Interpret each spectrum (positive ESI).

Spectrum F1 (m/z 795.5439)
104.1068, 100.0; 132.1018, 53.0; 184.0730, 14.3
Composition C39H80NaO14+; not identified further. This ion alone may not settle the call. RT 18.3 min.

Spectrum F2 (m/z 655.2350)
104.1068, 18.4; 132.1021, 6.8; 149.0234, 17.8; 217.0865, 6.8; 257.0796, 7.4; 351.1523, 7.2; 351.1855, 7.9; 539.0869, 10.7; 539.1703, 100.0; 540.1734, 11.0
Tentative composition C32H40NaO13+. A better scan would help confirm this. RT 18.4 min.

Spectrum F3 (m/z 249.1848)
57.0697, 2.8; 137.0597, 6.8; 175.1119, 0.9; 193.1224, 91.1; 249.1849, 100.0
Likely 3',5'-Bis(tert-butyl)-4'-hydroxyacetophenone, CC(=O)c1cc(C(C)(C)C)c(O)c(C(C)(C)C)c1 (C16H24O2, [M+H]+). (p = 0.86). RT 18.6 min.
Assigned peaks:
249.1849 C16H25O2+ (precursor)
193.1224 C12H17O2+ (piece *c1cc(C(C)=O)cc(C(C)(C)C)c1O)
137.0597 C8H9O2+ (C8H16 lost)
Candidates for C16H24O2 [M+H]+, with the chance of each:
3',5'-Bis(tert-butyl)-4'-hydroxyacetophenone, CC(=O)c1cc(C(C)(C)C)c(O)c(C(C)(C)C)c1 0.86
1-(3,5-dibutyl-4-hydroxyphenyl)ethanone, CCCCc1cc(C(C)=O)cc(CCCC)c1O 0.04
other 0.10

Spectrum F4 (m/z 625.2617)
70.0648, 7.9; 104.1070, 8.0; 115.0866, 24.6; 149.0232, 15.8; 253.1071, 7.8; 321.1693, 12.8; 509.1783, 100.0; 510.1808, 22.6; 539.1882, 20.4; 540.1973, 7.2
Likely formula C32H42O11 ([M+Na]+, ion C32H42NaO11+). (p = 0.84). RT 18.6 min.
Assigned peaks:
539.1882 C27H32NaO10+ (C5H10O lost)
509.1783 C26H30NaO9+ (C6H12O2 lost)
321.1693 C18H25O5+
253.1071 C13H17O5+
149.0232 C8H5O3+

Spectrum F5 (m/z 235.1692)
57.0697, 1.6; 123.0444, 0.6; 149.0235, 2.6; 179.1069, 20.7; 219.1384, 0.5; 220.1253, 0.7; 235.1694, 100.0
Likely 3,5-Ditert-butyl-4-hydroxybenzaldehyde, CC(C)(C)c1cc(C=O)cc(C(C)(C)C)c1O (C15H22O2, [M+H]+). (p = 0.86). RT 18.7 min.
Assigned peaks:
235.1694 C15H23O2+ (precursor)
179.1069 C11H15O2+ (piece *c1cc(C=O)cc(C(C)(C)C)c1O)
57.0697 C4H9+ (piece *C(C)(C)C)
Candidates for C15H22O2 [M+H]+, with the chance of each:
3,5-Ditert-butyl-4-hydroxybenzaldehyde, CC(C)(C)c1cc(C=O)cc(C(C)(C)C)c1O 0.86
3,5-Di-tert-butylsalicylaldehyde, CC(C)(C)c1cc(C=O)c(O)c(C(C)(C)C)c1 0.06
other 0.08

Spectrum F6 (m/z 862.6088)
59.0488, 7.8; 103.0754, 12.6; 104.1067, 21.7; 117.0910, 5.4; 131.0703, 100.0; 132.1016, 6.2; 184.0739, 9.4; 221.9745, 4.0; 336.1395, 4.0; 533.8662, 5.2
Low-mass fragments fit 132.1016 C6H14NO2+, 131.0703 C6H11O3+, 117.0910 C6H13O2+, 104.1067 C5H14NO+, 103.0754 C5H11O2+, 59.0488 C3H7O+. RT 18.7 min.

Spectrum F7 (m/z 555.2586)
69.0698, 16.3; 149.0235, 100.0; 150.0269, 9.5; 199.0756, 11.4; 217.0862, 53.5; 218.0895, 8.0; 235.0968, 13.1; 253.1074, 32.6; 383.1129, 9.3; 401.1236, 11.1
Tentative composition C31H39O9+. This ion alone may not settle the call. (p = 0.65). RT 18.8 min.
Assigned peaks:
401.1236 C21H21O8+ (C10H18O lost)
383.1129 C21H19O7+ (C10H20O2 lost)
253.1074 C13H17O5+
235.0968 C13H15O4+
217.0862 C13H13O3+
199.0756 C13H11O2+
149.0235 C8H5O3+
69.0698 C5H9+

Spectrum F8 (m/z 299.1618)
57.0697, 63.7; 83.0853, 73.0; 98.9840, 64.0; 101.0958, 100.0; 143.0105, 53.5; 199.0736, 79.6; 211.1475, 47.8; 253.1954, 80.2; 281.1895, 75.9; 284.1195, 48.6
Tentatively Bis(2-butoxyethyl) hydrogen phosphate, CCCCOCCOP(=O)(O)OCCOCCCC (C12H27O6P, [M+H]+). RT 18.9 min.

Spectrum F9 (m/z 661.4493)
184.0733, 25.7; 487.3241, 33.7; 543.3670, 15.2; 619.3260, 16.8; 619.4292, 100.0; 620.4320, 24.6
Composition C33H66NaO11+; not identified further. This ion alone may not settle the call. RT 19.1 min.

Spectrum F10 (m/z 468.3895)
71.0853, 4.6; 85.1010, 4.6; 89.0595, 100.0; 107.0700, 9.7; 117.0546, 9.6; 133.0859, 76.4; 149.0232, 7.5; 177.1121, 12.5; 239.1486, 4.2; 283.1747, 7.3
Likely formula C24H50O7 ([M+NH4]+, ion C24H54NO7+). (p = 0.82). RT 19.1 min.
Assigned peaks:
283.1747 C12H27O7+ (C12H27N lost)
239.1486 C10H23O6+
117.0546 C5H9O3+
107.0700 C4H11O3+
85.1010 C6H13+
71.0853 C5H11+
Candidates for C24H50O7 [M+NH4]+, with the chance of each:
Hexaethylene glycol monododecyl ether, CCCCCCCCCCCCOCCOCCOCCOCCOCCOCCO 0.38
CCCCCCCCCCC(C)OCCOCCOCCOCCOCCOCCO (in silico) 0.05
other 0.57

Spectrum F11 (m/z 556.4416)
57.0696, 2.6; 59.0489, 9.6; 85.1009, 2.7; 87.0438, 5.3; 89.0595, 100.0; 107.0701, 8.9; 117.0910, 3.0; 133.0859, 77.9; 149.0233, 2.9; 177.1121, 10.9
Tentatively Octaethylene glycol monododecyl ether, CCCCCCCCCCCCOCCOCCOCCOCCOCCOCCOCCOCCO or a related isomer (C28H58O9, [M+NH4]+). (p = 0.55). RT 19.2 min.
Assigned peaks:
177.1121 C8H17O4+
133.0859 C6H13O3+
107.0701 C4H11O3+
89.0595 C4H9O2+
87.0438 C4H7O2+
59.0489 C3H7O+
Candidates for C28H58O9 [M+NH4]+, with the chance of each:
Octaethylene glycol monododecyl ether, CCCCCCCCCCCCOCCOCCOCCOCCOCCOCCOCCOCCO 0.55
other 0.45

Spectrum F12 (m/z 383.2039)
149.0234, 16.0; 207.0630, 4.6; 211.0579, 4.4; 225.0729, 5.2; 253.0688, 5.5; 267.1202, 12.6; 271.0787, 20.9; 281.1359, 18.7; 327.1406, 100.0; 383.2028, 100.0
Likely Tributyl citrate, CCCCOC(=O)CC(O)(CC(=O)OCCCC)C(=O)OCCCC (C18H32O7, [M+Na]+). (p = 0.86). RT 19.2 min.
Assigned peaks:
383.2028 C18H32NaO7+ (precursor)
327.1406 C14H24NaO7+ (C4H8 lost)
281.1359 C13H22NaO5+ (C5H10O2 lost)
271.0787 C10H16NaO7+ (C8H16 lost)
267.1202 C12H20NaO5+ (C6H12O2 lost)
253.0688 C10H14NaO6+ (C8H18O lost)
225.0729 C9H14NaO5+ (C9H18O2 lost)
211.0579 C8H12NaO5+ (C10H20O2 lost)
207.0630 C9H12NaO4+ (C9H20O3 lost)
149.0234 C8H5O3+
Candidates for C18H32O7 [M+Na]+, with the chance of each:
Tributyl citrate, CCCCOC(=O)CC(O)(CC(=O)OCCCC)C(=O)OCCCC 0.86
tris(2-methylpropyl) 2-hydroxypropane-1,2,3-tricarboxylate, CC(C)COC(=O)CC(O)(CC(=O)OCC(C)C)C(=O)OCC(C)C 0.06
other 0.08

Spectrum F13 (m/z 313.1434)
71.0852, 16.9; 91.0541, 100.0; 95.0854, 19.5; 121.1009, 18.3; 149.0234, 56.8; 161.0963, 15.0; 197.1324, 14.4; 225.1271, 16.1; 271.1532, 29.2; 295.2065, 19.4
Tentatively Benzyl butyl phthalate, CCCCOC(=O)c1ccccc1C(=O)OCc1ccccc1 or a related isomer (C19H20O4, [M+H]+). Likely class: Benzene and substituted derivatives. (p = 0.65). RT 19.2 min.
Assigned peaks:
225.1271 C16H17O+ (C3H4O3 lost)
197.1324 C15H17+ (C4H4O4 lost)
161.0963 C11H13O+ (C8H8O3 lost)
149.0234 C8H5O3+ (C11H16O lost)
121.1009 C9H13+ (C10H8O4 lost)
95.0854 C7H11+
91.0541 C7H7+
71.0852 C5H11+
Candidates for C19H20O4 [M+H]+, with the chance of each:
Benzyl butyl phthalate, CCCCOC(=O)c1ccccc1C(=O)OCc1ccccc1 0.41
Neopentyl glycol dibenzoate, CC(C)(COC(=O)c1ccccc1)COC(=O)c1ccccc1 0.06
other 0.53

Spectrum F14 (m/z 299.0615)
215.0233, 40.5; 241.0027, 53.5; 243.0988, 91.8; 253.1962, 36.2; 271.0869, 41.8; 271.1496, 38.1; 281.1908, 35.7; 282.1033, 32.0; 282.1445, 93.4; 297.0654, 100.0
Tentative composition C9H15O11+. Possibly formed in the source. RT 19.3 min.

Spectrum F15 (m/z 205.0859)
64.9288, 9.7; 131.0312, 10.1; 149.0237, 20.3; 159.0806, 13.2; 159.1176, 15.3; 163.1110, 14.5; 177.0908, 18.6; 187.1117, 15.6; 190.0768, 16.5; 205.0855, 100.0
Composition C12H13O3+; not identified further. Possibly formed in the source. RT 19.3 min.

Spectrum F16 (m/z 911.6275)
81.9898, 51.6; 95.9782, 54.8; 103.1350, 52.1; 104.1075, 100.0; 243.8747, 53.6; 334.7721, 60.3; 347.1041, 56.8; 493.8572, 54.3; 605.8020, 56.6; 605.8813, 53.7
Tentative composition C45H92NaO16+. This ion alone may not settle the call. RT 19.3 min.

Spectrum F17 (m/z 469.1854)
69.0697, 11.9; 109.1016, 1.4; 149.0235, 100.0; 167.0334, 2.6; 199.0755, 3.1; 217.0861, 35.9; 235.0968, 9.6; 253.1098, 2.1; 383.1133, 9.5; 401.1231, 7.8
Tentative composition C26H29O8+. (p = 0.58). RT 19.3 min.
Assigned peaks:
401.1231 C21H21O8+ (C5H8 lost)
383.1133 C21H19O7+ (C5H10O lost)
235.0968 C13H15O4+
217.0861 C13H13O3+
149.0235 C8H5O3+
69.0697 C5H9+

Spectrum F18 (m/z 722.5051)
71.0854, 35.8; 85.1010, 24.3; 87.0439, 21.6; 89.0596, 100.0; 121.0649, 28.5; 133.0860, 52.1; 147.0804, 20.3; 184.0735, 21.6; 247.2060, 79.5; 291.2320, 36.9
Tentatively CCCCCCCCCc1ccc(OCCOCCOCCOCCOCCOCCOCCOCCOCCOCCOCCO)cc1 or a related isomer (C37H68O12, [M+NH4]+). (p = 0.52). RT 19.4 min.
Assigned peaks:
291.2320 C19H31O2+
247.2060 C17H27O+
184.0735 C9H12O4+•
147.0804 C10H11O+
133.0860 C6H13O3+
121.0649 C8H9O+
89.0596 C4H9O2+
87.0439 C4H7O2+
85.1010 C6H13+
71.0854 C5H11+
Candidates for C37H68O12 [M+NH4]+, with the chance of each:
CCCCCCCCCc1ccc(OCCOCCOCCOCCOCCOCCOCCOCCOCCOCCOCCO)cc1 0.37
CCCCCCC(C)(C)c1ccc(OCCOCCOCCOCCOCCOCCOCCOCCOCCOCCOCCO)cc1 0.11
CCC(C)CCC(CC)c1ccc(OCCOCCOCCOCCOCCOCCOCCOCCOCCOCCOCCO)cc1 0.06
other 0.46

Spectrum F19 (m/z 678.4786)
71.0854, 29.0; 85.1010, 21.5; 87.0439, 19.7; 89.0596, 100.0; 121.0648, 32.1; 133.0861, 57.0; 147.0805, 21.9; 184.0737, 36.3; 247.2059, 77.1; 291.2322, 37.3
Low-mass fragments fit 133.0861 C6H13O3+, 121.0648 C8H9O+, 89.0596 C4H9O2+, 87.0439 C4H7O2+, 85.1010 C6H13+, 71.0854 C5H11+. RT 19.4 min.

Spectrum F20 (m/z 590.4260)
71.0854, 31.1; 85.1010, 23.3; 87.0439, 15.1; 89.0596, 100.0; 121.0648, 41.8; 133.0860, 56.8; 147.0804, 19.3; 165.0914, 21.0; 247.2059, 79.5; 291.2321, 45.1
Tentatively CCCCCCCCCc1ccc(OCCOCCOCCOCCOCCOCCOCCOCCO)cc1 or a related isomer (C31H56O9, [M+NH4]+). Likely class: Phenol ethers. (p = 0.52). RT 19.4 min.
Assigned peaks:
291.2321 C19H31O2+
247.2059 C17H27O+
165.0914 C10H13O2+
147.0804 C10H11O+
121.0648 C8H9O+
87.0439 C4H7O2+
85.1010 C6H13+
71.0854 C5H11+
Candidates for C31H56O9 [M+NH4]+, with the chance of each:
CCCCCCCCCc1ccc(OCCOCCOCCOCCOCCOCCOCCOCCO)cc1 0.30
CCCCCCC(C)(C)c1ccc(OCCOCCOCCOCCOCCOCCOCCOCCO)cc1 0.20
other 0.50

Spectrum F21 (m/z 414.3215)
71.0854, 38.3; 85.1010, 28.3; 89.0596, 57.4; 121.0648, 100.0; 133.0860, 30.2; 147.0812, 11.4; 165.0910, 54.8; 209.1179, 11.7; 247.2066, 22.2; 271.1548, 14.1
Tentatively nonoxynol 4, CCCCCCCCCc1ccc(OCCOCCOCCOCCO)cc1 or a related isomer (C23H40O5, [M+NH4]+). (p = 0.51). RT 19.5 min.
Assigned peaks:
271.1548 C14H23O5+ (C9H21N lost)
209.1179 C12H17O3+
165.0910 C10H13O2+
147.0812 C10H11O+
121.0648 C8H9O+
85.1010 C6H13+
71.0854 C5H11+
Candidates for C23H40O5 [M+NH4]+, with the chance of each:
CCCCCCC(C)(C)c1ccc(OCCOCCOCCOCCO)cc1 0.30
nonoxynol 4, CCCCCCCCCc1ccc(OCCOCCOCCOCCO)cc1 0.15
other 0.55

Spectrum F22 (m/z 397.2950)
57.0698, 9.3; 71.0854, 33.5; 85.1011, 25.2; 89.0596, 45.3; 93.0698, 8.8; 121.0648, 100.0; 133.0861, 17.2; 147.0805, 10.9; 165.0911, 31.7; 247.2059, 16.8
Tentatively nonoxynol 4, CCCCCCCCCc1ccc(OCCOCCOCCOCCO)cc1 or a related isomer (C23H40O5, [M+H]+). (p = 0.51). RT 19.5 min.
Assigned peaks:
247.2059 C17H27O+ (C6H14O4 lost)
165.0911 C10H13O2+
147.0805 C10H11O+
121.0648 C8H9O+
93.0698 C7H9+
85.1011 C6H13+
71.0854 C5H11+
57.0698 C4H9+
Candidates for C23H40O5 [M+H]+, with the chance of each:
CCCCCCC(C)(C)c1ccc(OCCOCCOCCOCCO)cc1 0.17
nonoxynol 4, CCCCCCCCCc1ccc(OCCOCCOCCOCCO)cc1 0.15
other 0.68

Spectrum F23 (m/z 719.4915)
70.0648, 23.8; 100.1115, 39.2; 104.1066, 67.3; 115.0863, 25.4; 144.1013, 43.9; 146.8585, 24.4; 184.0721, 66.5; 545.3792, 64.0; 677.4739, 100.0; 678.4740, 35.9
Low-mass fragments fit 115.0863 C5H11N2O+, 104.1066 C5H14NO+, 70.0648 C4H8N+. RT 19.6 min.

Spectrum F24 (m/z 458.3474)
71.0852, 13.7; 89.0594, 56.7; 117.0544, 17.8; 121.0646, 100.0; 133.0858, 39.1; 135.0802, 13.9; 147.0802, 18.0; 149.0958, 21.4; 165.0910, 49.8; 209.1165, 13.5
Tentatively CCCCCCCCCc1ccc(OCCOCCOCCOCCOCCO)cc1 or a related isomer (C25H44O6, [M+NH4]+). (p = 0.51). RT 19.7 min.
Assigned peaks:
209.1165 C12H17O3+
165.0910 C10H13O2+
149.0958 C10H13O+
147.0802 C10H11O+
135.0802 C9H11O+
121.0646 C8H9O+
117.0544 C5H9O3+
71.0852 C5H11+
Candidates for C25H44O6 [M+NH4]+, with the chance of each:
CCCCCCC(C)(C)c1ccc(OCCOCCOCCOCCOCCO)cc1 0.28
CCCCCCCCCc1ccc(OCCOCCOCCOCCOCCO)cc1 0.14
other 0.58

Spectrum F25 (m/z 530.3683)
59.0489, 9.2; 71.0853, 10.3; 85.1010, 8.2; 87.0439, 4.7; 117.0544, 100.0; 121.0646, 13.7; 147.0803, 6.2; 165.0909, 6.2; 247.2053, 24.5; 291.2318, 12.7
Tentatively CCCCCCCCCc1ccc(OCCOCCOCCOCCOCCOCC(=O)OC)cc1 or a related isomer (C28H48O8, [M+NH4]+). (p = 0.51). RT 20.3 min.
Assigned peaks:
291.2318 C19H31O2+
247.2053 C17H27O+
165.0909 C10H13O2+
147.0803 C10H11O+
121.0646 C8H9O+
117.0544 C5H9O3+
87.0439 C4H7O2+
85.1010 C6H13+
71.0853 C5H11+
59.0489 C3H7O+
Candidates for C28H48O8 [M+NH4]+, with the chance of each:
CCCCCCCCCc1ccc(OCCOCCOCCOCCOCCOCC(=O)OC)cc1 0.27
CCCCCCC(C)(C)c1ccc(OCCOCCOCCOCCOCCOCC(=O)OC)cc1 (in silico) 0.09
other 0.64

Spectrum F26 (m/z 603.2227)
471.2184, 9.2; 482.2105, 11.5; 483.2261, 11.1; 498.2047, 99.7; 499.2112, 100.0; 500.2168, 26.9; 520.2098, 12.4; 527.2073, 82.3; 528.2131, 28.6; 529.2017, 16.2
Tentative composition C35H31N4O6+. (p = 0.57). RT 20.9 min.
Assigned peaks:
527.2073 C33H27N4O3+ (C2H4O3 lost)
520.2098 C31H28N4O4+•
482.2105 C34H28NO2+ (CH3N3O4 lost)
471.2184 C31H27N4O+ (C4H4O5 lost)
Candidates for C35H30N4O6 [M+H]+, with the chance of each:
C=CC1=C(C)C2=NC1=CC1=C(C)C3=C(O)C(O)(C(=O)OC)C(=C4N=C(C=c5[nH]c(c(C=C)c5C)=C2)C(C)=C4C=CC(=O)O)C3=N1 0.46
other 0.54

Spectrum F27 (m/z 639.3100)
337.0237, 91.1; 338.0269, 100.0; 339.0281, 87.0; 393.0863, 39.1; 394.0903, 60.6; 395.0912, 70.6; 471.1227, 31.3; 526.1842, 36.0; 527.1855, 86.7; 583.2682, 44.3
No annotation. RT 20.9 min.

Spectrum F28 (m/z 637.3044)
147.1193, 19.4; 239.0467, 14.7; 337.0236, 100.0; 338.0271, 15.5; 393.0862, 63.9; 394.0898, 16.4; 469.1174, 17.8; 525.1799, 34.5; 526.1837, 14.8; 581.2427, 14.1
Likely formula C33H50O8P2 ([M+H]+, ion C33H51O8P2+). (p = 0.79). RT 20.9 min.
Assigned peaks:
581.2427 C29H43O8P2+ (C4H8 lost)
525.1799 C25H35O8P2+ (C8H16 lost)
469.1174 C21H27O8P2+ (C12H24 lost)
393.0862 C15H23O8P2+
337.0236 C11H15O8P2+
239.0467 C11H12O4P+
Candidates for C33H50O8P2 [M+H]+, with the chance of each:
CC(C)(C)c1ccc(OP2(=O)OCC3(CO2)COP(=O)(Oc2ccc(C(C)(C)C)cc2C(C)(C)C)OC3)c(C(C)(C)C)c1 0.48
other 0.52

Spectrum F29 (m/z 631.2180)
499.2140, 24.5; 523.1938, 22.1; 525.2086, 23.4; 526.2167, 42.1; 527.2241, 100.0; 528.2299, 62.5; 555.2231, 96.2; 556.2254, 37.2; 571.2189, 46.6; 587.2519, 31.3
Tentative composition C36H31N4O7+. A better scan would help confirm this. RT 21.1 min.

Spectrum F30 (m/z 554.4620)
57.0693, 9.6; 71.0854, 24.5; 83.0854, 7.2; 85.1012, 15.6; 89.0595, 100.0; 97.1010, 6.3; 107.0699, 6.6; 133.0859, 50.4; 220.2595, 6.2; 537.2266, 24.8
Tentatively CCCCCCCCCCCCCCCOCCOCCOCCOCCOCCOCCOCCO or a related isomer (C29H60O8, [M+NH4]+). (p = 0.61). RT 21.3 min.
Assigned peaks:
107.0699 C4H11O3+
97.1010 C7H13+
85.1012 C6H13+
83.0854 C6H11+
71.0854 C5H11+
57.0693 C4H9+
Candidates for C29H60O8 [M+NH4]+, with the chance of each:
CCCCCCCCCCCCCCCOCCOCCOCCOCCOCCOCCOCCO 0.61
other 0.39

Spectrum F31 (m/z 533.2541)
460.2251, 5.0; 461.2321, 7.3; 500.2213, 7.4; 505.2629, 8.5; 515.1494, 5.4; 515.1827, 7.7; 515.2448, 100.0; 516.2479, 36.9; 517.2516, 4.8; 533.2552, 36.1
Tentative composition C33H33N4O3+. (p = 0.60). RT 21.3 min.
Assigned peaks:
533.2552 C33H33N4O3+ (precursor)
515.2448 C33H31N4O2+ (H2O lost)
461.2321 C30H29N4O+ (C3H4O2 lost)

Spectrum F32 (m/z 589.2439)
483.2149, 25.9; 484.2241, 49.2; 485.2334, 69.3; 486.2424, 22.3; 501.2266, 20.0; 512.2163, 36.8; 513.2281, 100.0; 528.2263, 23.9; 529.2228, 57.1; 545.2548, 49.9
Precursor loses CO2 to 545.2548, C2H4O2 to 529.2228. RT 21.3 min.

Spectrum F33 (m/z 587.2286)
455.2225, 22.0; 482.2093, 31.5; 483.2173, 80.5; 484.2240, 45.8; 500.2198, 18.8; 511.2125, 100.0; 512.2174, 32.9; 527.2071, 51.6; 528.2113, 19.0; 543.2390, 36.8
Tentative composition C35H31N4O5+. A better scan would help confirm this. (p = 0.73). RT 21.3 min.
Assigned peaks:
543.2390 C34H31N4O3+ (CO2 lost)
527.2071 C33H27N4O3+ (C2H4O2 lost)
511.2125 C33H27N4O2+ (C2H4O3 lost)
500.2198 C32H28N4O2+•
Candidates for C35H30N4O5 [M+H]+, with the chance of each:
C=CC1=C(C)c2cc3[nH]c(c(C=CC(=O)O)c3C)c3c4nc(cc5[nH]c(cc1n2)c(C)c5C=C)C(C)=C4C(=O)C3C(=O)OC 0.27
other 0.73

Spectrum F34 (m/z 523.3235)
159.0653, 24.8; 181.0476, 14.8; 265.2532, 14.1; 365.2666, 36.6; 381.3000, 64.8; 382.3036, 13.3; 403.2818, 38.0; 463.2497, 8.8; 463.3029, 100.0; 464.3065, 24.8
Tentatively 2,3-diacetyloxypropyl 12-acetyloxyoctadecanoate, CCCCCCC(CCCCCCCCCCC(=O)OCC(COC(C)=O)OC(C)=O)OC(C)=O or a related isomer (C27H48O8, [M+Na]+). (p = 0.51). RT 21.4 min.
Assigned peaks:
463.3029 C25H44NaO6+ (C2H4O2 lost)
403.2818 C23H40NaO4+ (C4H8O4 lost)
381.3000 C23H41O4+ (C4H7NaO4 lost)
365.2666 C20H38NaO4+ (C7H10O4 lost)
265.2532 C18H33O+
181.0476 C7H10NaO4+
159.0653 C7H11O4+
Candidates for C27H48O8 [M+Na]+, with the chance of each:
2,3-diacetyloxypropyl 12-acetyloxyoctadecanoate, CCCCCCC(CCCCCCCCCCC(=O)OCC(COC(C)=O)OC(C)=O)OC(C)=O 0.37
1,3-diacetyloxypropan-2-yl 12-acetyloxyoctadecanoate, CCCCCCC(CCCCCCCCCCC(=O)OC(COC(C)=O)COC(C)=O)OC(C)=O 0.07
CCCCCCCC(CCCCCCCCCC(=O)OCC(COC(C)=O)OC(C)=O)OC(C)=O 0.06
2,3-diacetyloxypropyl 3-acetyloxyoctadecanoate, CCCCCCCCCCCCCCCC(CC(=O)OCC(COC(C)=O)OC(C)=O)OC(C)=O 0.03
other 0.47

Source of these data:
Source given for the study: environmental samples
Instrument: Q Exactive
Study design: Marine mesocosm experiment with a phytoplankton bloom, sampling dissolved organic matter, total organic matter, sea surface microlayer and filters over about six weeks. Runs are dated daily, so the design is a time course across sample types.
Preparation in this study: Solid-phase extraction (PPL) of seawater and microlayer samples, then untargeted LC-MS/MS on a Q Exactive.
This injection: extract: solid-phase extraction (PPL); material: total organic matter; setting: seaspray mesocosm
Study: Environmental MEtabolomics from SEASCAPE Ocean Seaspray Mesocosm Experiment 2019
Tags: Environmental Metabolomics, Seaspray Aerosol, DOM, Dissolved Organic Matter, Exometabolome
